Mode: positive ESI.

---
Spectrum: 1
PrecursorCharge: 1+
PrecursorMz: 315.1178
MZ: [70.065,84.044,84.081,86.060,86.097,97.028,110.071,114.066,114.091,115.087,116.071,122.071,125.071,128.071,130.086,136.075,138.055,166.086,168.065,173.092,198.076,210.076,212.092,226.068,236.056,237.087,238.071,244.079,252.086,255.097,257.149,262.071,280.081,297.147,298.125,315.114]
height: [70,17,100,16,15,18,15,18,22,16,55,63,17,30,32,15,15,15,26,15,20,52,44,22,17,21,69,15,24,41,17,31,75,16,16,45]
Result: Mass differences fit H2O + NH3 to 280.081, C2H4O2 to 255.097. Formula candidates: C13H19N2O7+, score 0.70. If right, neutral C13H18N2O7, [M+H]+. Assuming C13H19N2O7+: fragment formulas: 280.081 C13H14NO6+, 262.071 C13H12NO5+, 255.097 C11H15N2O5+, 252.086 C12H14NO5+, 238.071 C11H12NO5+, 237.087 C11H13N2O4+, 236.056 C11H10NO5+, 212.092 C10H14NO4+, 210.076 C10H12NO4+, 198.076 C9H12NO4+, 173.092 C7H13N2O3+, 168.065 C8H10NO3+, 166.086 C9H12NO2+, 138.055 C7H8NO2+, 136.075 C8H10NO+, 130.086 C6H12NO2+, 128.071 C6H10NO2+, 125.071 C6H9N2O+, 116.071 C5H10NO2+, 115.087 C5H11N2O+, 114.091 C6H12NO+, 97.028 C5H5O2+, 86.097 C5H12N+, 86.060 C4H8NO+, 84.081 C5H10N+, 84.044 C4H6NO+, 70.065 C4H8N+. tR 0.4 min.

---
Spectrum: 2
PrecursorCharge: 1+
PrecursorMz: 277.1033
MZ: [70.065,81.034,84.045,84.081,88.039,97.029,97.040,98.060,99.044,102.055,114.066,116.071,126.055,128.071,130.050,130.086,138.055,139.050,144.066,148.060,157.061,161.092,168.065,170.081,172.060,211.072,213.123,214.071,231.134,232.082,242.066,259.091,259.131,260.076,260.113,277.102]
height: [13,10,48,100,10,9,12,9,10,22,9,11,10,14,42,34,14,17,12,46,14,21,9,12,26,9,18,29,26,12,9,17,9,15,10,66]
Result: [M+H]+ of C10H16N2O7; a weak lead is .gamma.-Glutamyl-L-glutamic Acid, NC(CCC(=O)NC(CCC(=O)O)C(=O)O)C(=O)O or something close to it. Likely class: Carboxylic acids and derivatives. Estimated probability 0.68. tR 0.3 min.
Structure candidates for C10H16N2O7 [M+H]+, most likely first: .gamma.-Glutamyl-L-glutamic Acid, NC(CCC(=O)NC(CCC(=O)O)C(=O)O)C(=O)O (35%) | Glu-glu, NC(CCC(=O)O)C(=O)NC(CCC(=O)O)C(=O)O (6%) | 2-[(4-amino-1-carboxy-4-oxobutyl)amino]pentanedioic acid, NC(=O)CCC(NC(CCC(=O)O)C(=O)O)C(=O)O (4%) | none of these (55%)
Peaks: 70.065: C4H8N+ | 81.034: C5H5O+ | 84.045: C4H6NO+ | 84.081: C5H10N+ | 88.039: C3H6NO2+ | 97.029: C5H5O2+ | 97.040: C4H5N2O+ | 98.060: C5H8NO+ | 99.044: C5H7O2+ | 102.055: C4H8NO2+ | 116.071: C5H10NO2+ | 126.055: C6H8NO2+ | 128.071: C6H10NO2+ | 130.050: C5H8NO3+ | 130.086: C6H12NO2+ | 138.055: C7H8NO2+ | 139.050: C6H7N2O2+ | 144.066: C6H10NO3+ | 148.060: C5H10NO4+ | 157.061: C6H9N2O3+ | 161.092: C6H13N2O3+ | 168.065: C8H10NO3+ | 170.081: C8H12NO3+ | 172.060: C7H10NO4+ | 211.072: C9H11N2O4+ (CH6O3 lost) | 214.071: C9H12NO5+ (CH5NO2 lost) | 232.082: C9H14NO6+ (CH3NO lost) | 242.066: C10H12NO6+ (H2O + NH3 lost) | 259.091: C10H15N2O6+ (H2O lost) | 260.076: C10H14NO7+ (NH3 lost) | 277.102: precursor

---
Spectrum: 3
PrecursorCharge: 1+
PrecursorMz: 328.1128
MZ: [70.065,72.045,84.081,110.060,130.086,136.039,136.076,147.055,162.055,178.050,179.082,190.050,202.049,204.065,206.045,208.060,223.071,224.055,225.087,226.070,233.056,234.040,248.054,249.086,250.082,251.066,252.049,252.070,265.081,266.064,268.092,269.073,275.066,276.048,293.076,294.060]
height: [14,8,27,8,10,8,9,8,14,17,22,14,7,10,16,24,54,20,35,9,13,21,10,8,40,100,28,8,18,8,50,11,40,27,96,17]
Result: Reads as metal adduct ion. Estimated probability 0.56. tR 0.4 min.

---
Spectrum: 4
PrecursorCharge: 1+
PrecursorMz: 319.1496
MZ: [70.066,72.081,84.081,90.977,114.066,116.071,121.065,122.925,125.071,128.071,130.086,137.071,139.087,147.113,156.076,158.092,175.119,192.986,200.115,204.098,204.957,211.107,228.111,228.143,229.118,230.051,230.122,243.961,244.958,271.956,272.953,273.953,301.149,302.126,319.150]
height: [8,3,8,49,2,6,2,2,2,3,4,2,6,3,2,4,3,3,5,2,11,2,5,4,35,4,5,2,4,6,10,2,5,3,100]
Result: Mass differences fit C6H12O6 to 139.087, C8H13NO5 to 116.071. Low-mass fragments fit 116.071 C5H10NO2+, 84.081 C5H10N+, 72.081 C4H10N+, 70.066 C4H8N+. tR 0.3 min.

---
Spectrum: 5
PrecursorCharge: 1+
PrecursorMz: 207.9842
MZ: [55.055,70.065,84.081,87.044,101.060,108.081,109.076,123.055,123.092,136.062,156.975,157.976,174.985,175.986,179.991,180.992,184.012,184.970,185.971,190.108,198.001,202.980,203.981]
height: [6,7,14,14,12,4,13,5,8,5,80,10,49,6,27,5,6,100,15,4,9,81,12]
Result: Unknown. tR 0.3 min.

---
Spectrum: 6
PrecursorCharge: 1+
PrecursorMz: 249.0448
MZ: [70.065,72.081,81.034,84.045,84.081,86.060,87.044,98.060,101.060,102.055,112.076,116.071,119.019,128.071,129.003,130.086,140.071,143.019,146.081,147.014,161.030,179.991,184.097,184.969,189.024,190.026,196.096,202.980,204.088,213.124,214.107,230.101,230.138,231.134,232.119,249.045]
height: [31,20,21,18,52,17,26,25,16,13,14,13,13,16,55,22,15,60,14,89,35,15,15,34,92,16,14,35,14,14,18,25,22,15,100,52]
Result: Mass differences fit C2H4O2 to 189.024. Low-mass fragments fit 87.044 C4H7O2+. tR 0.3 min.

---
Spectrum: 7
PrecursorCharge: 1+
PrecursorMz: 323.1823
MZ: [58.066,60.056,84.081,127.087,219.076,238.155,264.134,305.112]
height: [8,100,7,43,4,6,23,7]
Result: Best ion formula, uncertain: C14H23N6O3+. Estimated probability 0.58. tR 0.4 min.
Peaks: 58.066: C3H8N+ | 84.081: C5H10N+ | 127.087: C6H11N2O+ | 219.076: C11H11N2O3+ | 238.155: C12H20N3O2+ (C2H3N3O lost) | 264.134: C13H18N3O3+ (CH5N3 lost)

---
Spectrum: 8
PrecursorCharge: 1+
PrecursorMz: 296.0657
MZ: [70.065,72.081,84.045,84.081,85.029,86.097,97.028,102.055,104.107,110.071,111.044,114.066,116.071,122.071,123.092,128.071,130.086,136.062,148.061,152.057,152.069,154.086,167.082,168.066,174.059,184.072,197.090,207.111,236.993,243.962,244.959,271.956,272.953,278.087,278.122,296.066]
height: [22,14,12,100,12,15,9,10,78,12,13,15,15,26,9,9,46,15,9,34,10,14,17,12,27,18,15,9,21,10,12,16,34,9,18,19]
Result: [M+K]+ of C8H20NO6P; best candidate, uncertain: Glycero-3-phosphocholine, C[N+](C)(C)CCOP(=O)([O-])OCC(O)CO. A better scan would help confirm this. Estimated probability 0.54. tR 0.3 min.
Structure candidates for C8H20NO6P [M+K]+, most likely first: Glycero-3-phosphocholine, C[N+](C)(C)CCOP(=O)([O-])OCC(O)CO (54%) | none of these (46%)
Peaks: 70.065: C4H8N+ | 72.081: C4H10N+ | 84.045: C4H6NO+ | 84.081: C5H10N+ | 85.029: C4H5O2+ | 86.097: C5H12N+ | 97.028: C5H5O2+ | 102.055: C4H8NO2+ | 104.107: C5H14NO+ | 111.044: C6H7O2+ | 116.071: C5H10NO2+ | 128.071: C6H10NO2+ | 130.086: C6H12NO2+ | 154.086: C8H12NO2+ | 168.066: C8H10NO3+ | 236.993: C5H11KO6P+ (C3H9N lost) | 296.066: precursor

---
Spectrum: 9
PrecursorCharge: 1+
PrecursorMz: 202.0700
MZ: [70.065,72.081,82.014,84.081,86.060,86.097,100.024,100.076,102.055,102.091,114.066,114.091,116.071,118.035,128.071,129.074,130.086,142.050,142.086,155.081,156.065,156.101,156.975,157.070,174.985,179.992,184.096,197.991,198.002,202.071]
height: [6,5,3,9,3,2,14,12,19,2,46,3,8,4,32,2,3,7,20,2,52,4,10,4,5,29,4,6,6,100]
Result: C8H12NO5+; most likely C8H11NO5 as [M+H]+. No structure assigned. Estimated probability 0.75. tR 0.3 min.
Peaks: 70.065: C4H8N+ | 72.081: C4H10N+ | 84.081: C5H10N+ | 86.060: C4H8NO+ | 86.097: C5H12N+ | 100.076: C5H10NO+ | 102.055: C4H8NO2+ | 102.091: C5H12NO+ (C3O4 lost) | 114.091: C6H12NO+ (C2O4 lost) | 128.071: C6H10NO2+ (C2H2O3 lost) | 130.086: C6H12NO2+ (C2O3 lost) | 142.050: C6H8NO3+ (C2H4O2 lost) | 156.065: C7H10NO3+ (CH2O2 lost) | 202.071: precursor

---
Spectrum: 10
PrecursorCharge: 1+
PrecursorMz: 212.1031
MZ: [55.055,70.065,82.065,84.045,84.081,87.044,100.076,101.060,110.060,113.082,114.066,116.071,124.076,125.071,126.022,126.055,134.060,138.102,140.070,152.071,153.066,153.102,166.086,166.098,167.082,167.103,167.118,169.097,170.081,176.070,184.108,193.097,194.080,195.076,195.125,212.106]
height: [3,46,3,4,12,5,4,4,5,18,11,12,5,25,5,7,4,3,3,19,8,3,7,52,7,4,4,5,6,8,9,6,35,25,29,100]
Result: Mass differences fit NH3 to 195.076, CO to 184.108, CH3NO to 167.082, CH2O2 to 166.098. Low-mass fragments fit 116.071 C5H10NO2+, 87.044 C4H7O2+, 84.081 C5H10N+, 84.045 C4H6NO+, 82.065 C5H8N+, 70.065 C4H8N+, 55.055 C4H7+. tR 0.4 min.

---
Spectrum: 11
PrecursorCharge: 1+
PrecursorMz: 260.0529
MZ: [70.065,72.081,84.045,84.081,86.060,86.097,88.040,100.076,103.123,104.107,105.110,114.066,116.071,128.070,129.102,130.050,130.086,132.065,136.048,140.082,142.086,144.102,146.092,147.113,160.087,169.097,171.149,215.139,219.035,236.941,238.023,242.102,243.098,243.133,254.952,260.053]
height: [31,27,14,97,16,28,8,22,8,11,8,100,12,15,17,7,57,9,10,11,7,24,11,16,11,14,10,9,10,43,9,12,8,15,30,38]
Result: Best ion formula, uncertain: C8H15KNO6+. This ion alone may not settle the call. Estimated probability 0.72. tR 0.3 min.
Peaks: 70.065: C4H8N+ | 72.081: C4H10N+ | 84.045: C4H6NO+ | 84.081: C5H10N+ | 86.060: C4H8NO+ | 86.097: C5H12N+ | 88.040: C3H6NO2+ | 100.076: C5H10NO+ | 104.107: C5H14NO+ | 128.070: C6H10NO2+ | 130.050: C5H8NO3+ | 130.086: C6H12NO2+ | 132.065: C5H10NO3+ | 142.086: C7H12NO2+ | 260.053: precursor

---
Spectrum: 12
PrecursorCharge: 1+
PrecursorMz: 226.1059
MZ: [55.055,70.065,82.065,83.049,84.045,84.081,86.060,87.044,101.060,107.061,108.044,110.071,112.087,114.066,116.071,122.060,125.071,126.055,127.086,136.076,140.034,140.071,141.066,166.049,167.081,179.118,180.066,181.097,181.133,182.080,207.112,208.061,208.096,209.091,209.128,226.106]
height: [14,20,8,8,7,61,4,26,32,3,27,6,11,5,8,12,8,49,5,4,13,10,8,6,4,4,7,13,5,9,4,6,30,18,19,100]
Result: C11H16NO4+; most likely C11H15NO4 as [M+H]+. No structure assigned. Estimated probability 0.79. tR 0.4 min.
Peaks: 55.055: C4H7+ | 70.065: C4H8N+ | 82.065: C5H8N+ | 83.049: C5H7O+ | 84.045: C4H6NO+ | 84.081: C5H10N+ | 86.060: C4H8NO+ | 87.044: C4H7O2+ | 101.060: C5H9O2+ | 108.044: C6H6NO+ | 116.071: C5H10NO2+ | 122.060: C7H8NO+ | 126.055: C6H8NO2+ | 136.076: C8H10NO+ (C3H6O3 lost) | 140.034: C6H6NO3+ (C5H10O lost) | 140.071: C7H10NO2+ (C4H6O2 lost) | 166.049: C8H8NO3+ (C3H8O lost) | 180.066: C9H10NO3+ (C2H6O lost) | 182.080: C9H12NO3+ (C2H4O lost) | 208.096: C11H14NO3+ (H2O lost) | 226.106: precursor

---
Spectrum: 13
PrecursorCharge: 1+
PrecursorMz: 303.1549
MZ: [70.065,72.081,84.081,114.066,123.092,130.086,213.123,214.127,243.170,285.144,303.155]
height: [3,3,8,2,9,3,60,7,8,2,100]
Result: C13H23N2O6+; most likely C13H22N2O6 as [M+H]+. No structure assigned. A better scan would help confirm this. Estimated probability 0.71. tR 0.3 min.
Peaks: 70.065: C4H8N+ | 72.081: C4H10N+ | 84.081: C5H10N+ | 123.092: C7H11N2+ | 130.086: C6H12NO2+ | 213.123: C10H17N2O3+ (C3H6O3 lost) | 285.144: C13H21N2O5+ (H2O lost) | 303.155: precursor

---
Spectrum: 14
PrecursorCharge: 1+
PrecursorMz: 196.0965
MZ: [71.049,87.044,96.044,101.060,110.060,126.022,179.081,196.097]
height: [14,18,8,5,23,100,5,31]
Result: C10H14NO3+; most likely C10H13NO3 as [M+H]+. No structure assigned. Some main peaks are unassigned, so the spectrum may be mixed. tR 0.4 min.

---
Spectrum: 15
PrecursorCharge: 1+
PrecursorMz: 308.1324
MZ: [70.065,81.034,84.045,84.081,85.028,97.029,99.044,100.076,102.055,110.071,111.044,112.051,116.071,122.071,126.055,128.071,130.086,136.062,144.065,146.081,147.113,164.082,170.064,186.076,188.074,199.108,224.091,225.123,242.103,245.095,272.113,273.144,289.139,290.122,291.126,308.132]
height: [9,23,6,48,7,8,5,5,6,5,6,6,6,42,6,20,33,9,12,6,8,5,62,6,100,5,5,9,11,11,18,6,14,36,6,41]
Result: Best ion formula, uncertain: C12H22NO8+. This spectrum alone may not be enough to confirm it. tR 0.3 min.

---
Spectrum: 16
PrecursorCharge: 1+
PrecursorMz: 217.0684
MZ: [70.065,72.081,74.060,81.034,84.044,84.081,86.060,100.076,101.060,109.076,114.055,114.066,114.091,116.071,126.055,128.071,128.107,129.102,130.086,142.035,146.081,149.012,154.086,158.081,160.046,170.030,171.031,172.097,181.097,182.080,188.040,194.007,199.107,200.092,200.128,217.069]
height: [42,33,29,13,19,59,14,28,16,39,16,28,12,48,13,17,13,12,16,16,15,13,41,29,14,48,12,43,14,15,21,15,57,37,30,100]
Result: Low-mass fragments fit 114.055 C5H8NO2+, 109.076 C6H9N2+, 86.060 C4H8NO+, 84.044 C4H6NO+, 74.060 C3H8NO+, 70.065 C4H8N+. tR 0.3 min.

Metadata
Organism or sample type: Mus musculus
Instrument: Q Exactive
Preparation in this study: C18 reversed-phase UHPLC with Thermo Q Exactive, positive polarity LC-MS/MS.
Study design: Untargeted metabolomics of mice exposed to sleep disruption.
Strain: C57BL/6N
Treatment: sleep disruption (group not specified)
Method: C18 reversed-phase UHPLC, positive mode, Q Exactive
Study: ONR MouseStudy
